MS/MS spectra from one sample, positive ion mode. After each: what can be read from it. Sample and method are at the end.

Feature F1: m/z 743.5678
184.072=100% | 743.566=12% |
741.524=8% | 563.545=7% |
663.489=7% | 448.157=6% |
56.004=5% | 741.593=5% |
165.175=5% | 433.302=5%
Likely the lipid SM 36:3;O3 (C41H79N2O7P, [M+H]+). RT = 10.2 min.
Peaks:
- 184.072 C5H15NO4P+
- 663.489 C38H68N2O5P+ (loss of C3H12O2)
- 743.566 precursor

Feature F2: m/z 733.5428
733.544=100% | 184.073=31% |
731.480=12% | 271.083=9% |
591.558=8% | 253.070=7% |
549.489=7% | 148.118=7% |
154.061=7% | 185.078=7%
Unassigned. RT = 10.6 min

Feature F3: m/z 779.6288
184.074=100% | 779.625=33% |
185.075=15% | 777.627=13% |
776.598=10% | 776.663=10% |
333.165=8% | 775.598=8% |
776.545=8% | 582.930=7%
Tentative composition C42H88N2O8P+. RT = 9.8 min.
Peaks:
- 184.074 C5H15NO4P+
- 779.625 precursor

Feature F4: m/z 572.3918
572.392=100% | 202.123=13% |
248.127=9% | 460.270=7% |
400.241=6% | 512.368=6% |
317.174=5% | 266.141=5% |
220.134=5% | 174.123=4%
By mass alone: 174.123 C7H16N3O2+. RT = 10.4 min

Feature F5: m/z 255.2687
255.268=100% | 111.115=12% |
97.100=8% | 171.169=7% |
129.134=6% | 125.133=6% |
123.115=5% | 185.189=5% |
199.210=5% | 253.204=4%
Tentative composition C17H35O+. A better scan would help confirm this. RT = 10.3 min

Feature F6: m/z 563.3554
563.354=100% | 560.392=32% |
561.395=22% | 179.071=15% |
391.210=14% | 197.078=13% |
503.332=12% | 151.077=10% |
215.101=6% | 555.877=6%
Tentative composition C30H52NaO8+. A better scan would help confirm this. RT = 10.2 min

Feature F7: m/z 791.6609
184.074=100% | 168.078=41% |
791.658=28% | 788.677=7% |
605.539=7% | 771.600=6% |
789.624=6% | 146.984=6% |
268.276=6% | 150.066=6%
Tentative composition C44H92N2O7P+. A better scan would help confirm this. RT = 9.9 min.
Peaks:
- 146.984 C4H4O4P+
- 168.078 C5H15NO3P+
- 184.074 C5H15NO4P+
- 791.658 precursor

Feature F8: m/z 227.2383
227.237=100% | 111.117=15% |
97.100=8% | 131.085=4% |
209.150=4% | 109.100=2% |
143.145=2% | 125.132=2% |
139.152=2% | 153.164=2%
Tentative composition C15H31O+. A better scan would help confirm this. RT = 9.7 min.
Peaks:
- 97.100 C7H13+
- 111.117 C8H15+
- 125.132 C9H17+
- 153.164 C11H21+ (loss of C4H10O)
- 227.237 precursor

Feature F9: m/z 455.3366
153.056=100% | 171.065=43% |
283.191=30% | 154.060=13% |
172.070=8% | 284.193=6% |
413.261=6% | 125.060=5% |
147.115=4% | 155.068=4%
Tentative composition C26H47O6+. This ion alone may not settle the call. RT = 10.3 min.
Peaks:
- 125.060 C7H9O2+
- 153.056 C8H9O3+
- 171.065 C8H11O4+
- 283.191 C16H27O4+

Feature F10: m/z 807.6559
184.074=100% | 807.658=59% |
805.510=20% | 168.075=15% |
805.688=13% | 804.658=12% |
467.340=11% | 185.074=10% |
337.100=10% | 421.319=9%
Tentative composition C44H92N2O8P+. RT = 10.6 min.
Peaks:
- 184.074 C5H15NO4P+
- 807.658 precursor

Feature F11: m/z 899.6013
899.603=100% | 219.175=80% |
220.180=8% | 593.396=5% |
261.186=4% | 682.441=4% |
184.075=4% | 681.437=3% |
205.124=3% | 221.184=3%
Tentative composition C56H83O9+. RT = 10.8 min.
Candidates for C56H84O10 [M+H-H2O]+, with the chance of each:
- CC(C)(C)c1cc(CCC(=O)OCC(CO)(COC(=O)CCc2cc(C(C)(C)C)c(O)c(C(C)(C)C)c2)COC(=O)CCc2cc(C(C)(C)C)c(O)c(C(C)(C)C)c2)cc(C(C)(C)C)c1O: 0.32
- not listed: 0.68
Peaks:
- 219.175 C15H23O+
- 261.186 C17H25O2+
- 593.396 C41H53O3+
- 899.603 precursor

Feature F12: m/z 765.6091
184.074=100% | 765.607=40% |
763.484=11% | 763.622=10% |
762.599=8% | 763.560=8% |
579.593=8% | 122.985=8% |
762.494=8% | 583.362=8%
Likely the lipid PC 33:0 (C41H82NO8P, [M+NH4]+). RT = 10.1 min.
Peaks:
- 122.985 C2H4O4P+
- 184.074 C5H15NO4P+
- 765.607 precursor

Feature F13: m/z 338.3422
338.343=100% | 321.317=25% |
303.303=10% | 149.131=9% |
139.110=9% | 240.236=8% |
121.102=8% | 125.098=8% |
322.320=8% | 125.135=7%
Likely the lipid FA 22:1 amide (C22H43NO, [M+H]+). RT = 10.7 min

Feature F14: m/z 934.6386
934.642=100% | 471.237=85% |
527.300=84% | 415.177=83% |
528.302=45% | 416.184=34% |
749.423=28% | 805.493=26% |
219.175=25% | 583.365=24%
[M+NH4]+ of C56H84O10; a weak lead is CC(C)(C)c1cc(CCC(=O)OCC(CO)(COC(=O)CCc2cc(C(C)(C)C)c(O)c(C(C)(C)C)c2)COC(=O)CCc2cc(C(C)(C)C)c(O)c(C(C)(C)C)c2)cc(C(C)(C)C)c1O or something close to it. This ion alone may not settle the call. RT = 10.8 min.
Peaks:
- 219.175 C15H23O+
- 415.177 C23H27O7+
- 471.237 C27H35O7+
- 527.300 C31H43O7+
- 583.365 C35H51O7+
- 749.423 C44H61O10+
- 805.493 C48H69O10+
- 934.642 precursor

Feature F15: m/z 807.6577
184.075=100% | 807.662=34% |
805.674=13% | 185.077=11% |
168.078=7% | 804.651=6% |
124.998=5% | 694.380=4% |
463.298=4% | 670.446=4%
The ion is C44H92N2O8P+. Likely class: Glycerophospholipids. A better scan would help confirm this. RT = 10.1 min.
Peaks:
- 124.998 C4HN2O3+
- 168.078 C5H15NO3P+
- 807.662 precursor

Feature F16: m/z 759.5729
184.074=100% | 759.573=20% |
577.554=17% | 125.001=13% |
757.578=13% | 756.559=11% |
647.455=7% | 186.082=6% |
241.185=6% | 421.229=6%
Tentatively the lipid PC 34:2 (C42H80NO8P, [M+H]+). The selected precursor is its M+1 isotope peak. RT = 9.8 min

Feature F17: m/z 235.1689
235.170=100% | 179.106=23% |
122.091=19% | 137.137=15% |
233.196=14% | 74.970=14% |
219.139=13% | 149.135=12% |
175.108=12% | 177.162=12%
Ion C15H23O2+, likely [M+H]+ of C15H22O2; structure open. RT = 9.7 min

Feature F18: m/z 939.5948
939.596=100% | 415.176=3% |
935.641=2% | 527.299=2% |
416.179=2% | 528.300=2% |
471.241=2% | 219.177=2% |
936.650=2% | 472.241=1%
[M+Na]+ of C56H84O10; a weak lead is CC(C)(C)c1cc(CCC(=O)OCC(CO)(COC(=O)CCc2cc(C(C)(C)C)c(O)c(C(C)(C)C)c2)COC(=O)CCc2cc(C(C)(C)C)c(O)c(C(C)(C)C)c2)cc(C(C)(C)C)c1O or something close to it. RT = 10.7 min.
Candidates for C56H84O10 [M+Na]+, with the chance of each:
- CC(C)(C)c1cc(CCC(=O)OCC(CO)(COC(=O)CCc2cc(C(C)(C)C)c(O)c(C(C)(C)C)c2)COC(=O)CCc2cc(C(C)(C)C)c(O)c(C(C)(C)C)c2)cc(C(C)(C)C)c1O: 0.38
- COCC(COC(=O)CCc1cc(C(C)C)c(O)c(C(C)(C)C)c1)(COC(=O)CCc1cc(C(C)(C)C)c(O)c(C(C)(C)C)c1)COC(=O)CCc1cc(C(C)(C)C)c(O)c(C(C)(C)C)c1: 0.05
- not listed: 0.57
Peaks:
- 471.241 C27H35O7+
- 939.596 precursor

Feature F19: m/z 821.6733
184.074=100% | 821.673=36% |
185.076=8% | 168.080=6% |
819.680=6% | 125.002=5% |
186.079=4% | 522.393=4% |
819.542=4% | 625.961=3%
Tentative composition C45H94N2O8P+. RT = 10.6 min.
Peaks:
- 184.074 C5H15NO4P+
- 821.673 precursor

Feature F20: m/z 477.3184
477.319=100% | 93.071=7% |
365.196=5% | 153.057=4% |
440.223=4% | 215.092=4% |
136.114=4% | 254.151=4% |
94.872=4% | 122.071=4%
Ion C26H46NaO6+, likely [M+Na]+ of C26H46O6; structure open. A better scan would help confirm this. RT = 10.2 min.
Peaks:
- 93.071 C7H9+
- 215.092 C10H15O5+
- 365.196 C18H30NaO6+
- 477.319 precursor

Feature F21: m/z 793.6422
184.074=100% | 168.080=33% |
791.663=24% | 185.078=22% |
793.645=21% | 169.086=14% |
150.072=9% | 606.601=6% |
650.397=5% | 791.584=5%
Tentative composition C43H90N2O8P+. RT = 9.7 min.
Peaks:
- 168.080 C5H15NO3P+
- 169.086 C9H13O3+
- 184.074 C5H15NO4P+
- 793.645 precursor

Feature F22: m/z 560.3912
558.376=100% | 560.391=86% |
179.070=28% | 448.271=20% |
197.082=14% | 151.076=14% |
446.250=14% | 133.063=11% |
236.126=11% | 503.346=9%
Ion C31H55NNaO6+, likely [M+Na]+ of C31H55NO6; structure open. A better scan would help confirm this. RT = 10.2 min.
Peaks:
- 133.063 C7H10NaO+
- 151.076 C9H11O2+
- 179.070 C10H11O3+
- 197.082 C10H13O4+
- 236.126 C11H19NNaO3+
- 446.250 C23H37NNaO6+
- 448.271 C23H39NNaO6+
- 560.391 precursor

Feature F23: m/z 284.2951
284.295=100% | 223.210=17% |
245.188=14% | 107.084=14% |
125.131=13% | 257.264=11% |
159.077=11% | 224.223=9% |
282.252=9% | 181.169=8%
The ion is C18H38NO+. RT = 9.8 min

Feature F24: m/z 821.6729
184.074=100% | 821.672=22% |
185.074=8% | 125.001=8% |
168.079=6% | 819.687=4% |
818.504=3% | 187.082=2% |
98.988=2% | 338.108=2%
Ion C45H94N2O8P+, likely [M+H]+ of C45H93N2O8P; structure open. Likely class: Glycerophospholipids. RT = 10.1 min.
Peaks:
- 125.001 C2H6O4P+
- 168.079 C5H15NO3P+
- 184.074 C5H15NO4P+
- 821.672 precursor

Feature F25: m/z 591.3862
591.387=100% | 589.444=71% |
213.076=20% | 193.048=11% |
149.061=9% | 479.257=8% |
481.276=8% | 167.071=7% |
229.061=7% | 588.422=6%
Tentative composition C32H56NaO8+. A better scan would help confirm this. RT = 10.7 min

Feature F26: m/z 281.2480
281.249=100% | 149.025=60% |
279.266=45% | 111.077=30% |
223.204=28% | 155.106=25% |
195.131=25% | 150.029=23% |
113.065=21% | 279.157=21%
Tentative composition C18H33O2+. The call may need more than this one scan. Much of the strong signal is not assigned to this ion. RT = 9.8 min

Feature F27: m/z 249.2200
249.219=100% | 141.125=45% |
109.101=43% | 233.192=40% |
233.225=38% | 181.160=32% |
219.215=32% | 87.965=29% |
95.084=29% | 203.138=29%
The ion is C15H30NaO+. This ion alone may not settle the call. RT = 9.7 min

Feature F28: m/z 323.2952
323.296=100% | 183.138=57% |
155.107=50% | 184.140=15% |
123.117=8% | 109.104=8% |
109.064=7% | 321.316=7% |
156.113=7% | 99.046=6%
Ion C21H39O2+, likely [M+H]+ of C21H38O2; structure open. A better scan would help confirm this. RT = 10.6 min.
Candidates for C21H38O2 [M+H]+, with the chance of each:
- decyl undec-10-ynoate, C#CCCCCCCCCC(=O)OCCCCCCCCCC: 0.16
- 3-Hexadecyl-5-methylfuran-2(5H)-one, CCCCCCCCCCCCCCCCC1=CC(C)OC1=O: 0.05
- not listed: 0.79
Peaks:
- 109.064 C7H9O+
- 123.117 C9H15+
- 155.107 C9H15O2+
- 183.138 C11H19O2+
- 323.296 precursor

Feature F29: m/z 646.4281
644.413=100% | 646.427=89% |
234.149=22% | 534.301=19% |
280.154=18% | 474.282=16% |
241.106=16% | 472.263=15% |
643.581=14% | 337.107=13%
Tentative composition C35H61NNaO8+. A better scan would help confirm this. RT = 10.2 min

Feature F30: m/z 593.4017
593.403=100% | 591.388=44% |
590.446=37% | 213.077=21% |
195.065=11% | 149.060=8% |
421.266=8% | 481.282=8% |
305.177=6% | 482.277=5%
Tentative composition C32H58NaO8+. RT = 10.7 min

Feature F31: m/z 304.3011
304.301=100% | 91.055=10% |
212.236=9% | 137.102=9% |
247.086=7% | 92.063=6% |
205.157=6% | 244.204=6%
[M]+ of C21H38N; a weak lead is Benzododecinium, CCCCCCCCCCCC[N+](C)(C)Cc1ccccc1 or something close to it. RT = 10.7 min

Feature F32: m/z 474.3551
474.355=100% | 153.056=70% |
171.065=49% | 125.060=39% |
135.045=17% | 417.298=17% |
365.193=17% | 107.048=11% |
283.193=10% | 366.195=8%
Tentative composition C29H48NO4+. A better scan would help confirm this. RT = 10.4 min.
Peaks:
- 125.060 C7H9O2+
- 135.045 C8H7O2+
- 153.056 C8H9O3+
- 171.065 C8H11O4+
- 283.193 C16H27O4+
- 417.298 C26H41O4+ (loss of C3H7N)
- 474.355 precursor

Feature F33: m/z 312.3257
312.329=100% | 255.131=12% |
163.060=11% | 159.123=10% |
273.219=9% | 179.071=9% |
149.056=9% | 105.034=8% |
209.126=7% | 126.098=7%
Tentative composition C20H42NO+. The call may need more than this one scan. RT = 10.7 min

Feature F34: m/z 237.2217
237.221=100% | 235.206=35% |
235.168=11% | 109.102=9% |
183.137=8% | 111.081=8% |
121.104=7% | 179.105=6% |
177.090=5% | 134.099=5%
Ion C16H29O+, likely [M+H]+ of C16H28O; structure open. RT = 10.0 min

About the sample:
Organism: Tunicata
Instrument: Bruker Maxis qTOF
Study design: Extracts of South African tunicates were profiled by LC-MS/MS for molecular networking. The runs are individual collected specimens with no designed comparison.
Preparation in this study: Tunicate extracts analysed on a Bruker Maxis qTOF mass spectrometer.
Material: tunicate extract
Method: Bruker Maxis qTOF
Setting: South Africa marine collection
Dataset: South African Tunicate Collection
Repository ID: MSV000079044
